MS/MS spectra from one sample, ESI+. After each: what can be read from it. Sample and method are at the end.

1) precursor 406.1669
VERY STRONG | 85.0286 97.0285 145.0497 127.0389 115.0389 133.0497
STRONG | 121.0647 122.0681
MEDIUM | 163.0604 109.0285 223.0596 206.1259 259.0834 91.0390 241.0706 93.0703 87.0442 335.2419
Small ions: 163.0604 C6H11O5+, 145.0497 C6H9O4+, 133.0497 C5H9O4+, 127.0389 C6H7O3+, 121.0647 C8H9O+, 115.0389 C5H7O3+, 109.0285 C6H5O2+, 97.0285 C5H5O2+, 93.0703 C7H9+, 91.0390 C3H7O3+, 87.0442 C4H7O2+, 85.0286 C4H5O2+. No formula scored well. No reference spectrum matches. Observed at 1.5 min.

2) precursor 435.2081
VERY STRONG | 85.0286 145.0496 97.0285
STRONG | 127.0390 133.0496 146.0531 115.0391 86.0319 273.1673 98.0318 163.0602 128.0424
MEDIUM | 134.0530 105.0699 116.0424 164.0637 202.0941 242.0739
Small ions: 163.0602 C6H11O5+, 145.0496 C6H9O4+, 133.0496 C5H9O4+, 127.0390 C6H7O3+, 115.0391 C5H7O3+, 105.0699 C8H9+, 97.0285 C5H5O2+, 85.0286 C4H5O2+. No formula scored well. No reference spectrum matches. Observed at 2.1 min.

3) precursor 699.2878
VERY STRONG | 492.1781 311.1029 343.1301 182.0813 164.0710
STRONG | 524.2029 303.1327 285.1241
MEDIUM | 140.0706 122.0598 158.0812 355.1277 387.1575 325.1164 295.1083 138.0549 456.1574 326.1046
Small ions: 158.0812 C7H12NO3+, 140.0706 C7H10NO2+, 138.0549 C7H8NO2+, 122.0598 C7H8NO+. No formula scored well. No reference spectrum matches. Observed at 2.3 min.

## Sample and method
Species: Cucumis melo
MS platform: Q Exactive
Treatment: Pseudomonas 1606 and 3610 together
Material: leaf 6
Study: bacterized plants
Tags: Bacterized plants
Repository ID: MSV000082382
